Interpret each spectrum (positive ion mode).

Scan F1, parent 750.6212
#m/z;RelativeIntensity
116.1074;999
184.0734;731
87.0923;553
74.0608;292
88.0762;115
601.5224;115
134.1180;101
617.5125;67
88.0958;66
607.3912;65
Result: By mass alone: 134.1180 C6H16NO2+, 116.1074 C6H14NO+, 88.0762 C4H10NO+, 87.0923 C4H11N2+, 74.0608 C3H8NO+. No formula scored well. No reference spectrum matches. Retention time: 18.7 min.

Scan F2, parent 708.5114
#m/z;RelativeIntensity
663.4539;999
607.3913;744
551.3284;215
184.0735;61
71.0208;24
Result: Neutral losses: C2H7N to 663.4539. Ranked ion formulas (unconfirmed): C44H71NO4P+ (score 0.11, explains 95%). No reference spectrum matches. Retention time: 18.7 min.

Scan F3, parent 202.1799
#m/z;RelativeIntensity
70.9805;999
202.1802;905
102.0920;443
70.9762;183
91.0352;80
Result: Ion C11H24NO2+, likely [M+H]+ of C11H23NO2; structure open. Retention time: 18.7 min.

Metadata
MS platform: Q Exactive
Run details: run type: standard; method: reverse phase LC, Q Exactive, positive mode; material: lipid standard mix
Dataset: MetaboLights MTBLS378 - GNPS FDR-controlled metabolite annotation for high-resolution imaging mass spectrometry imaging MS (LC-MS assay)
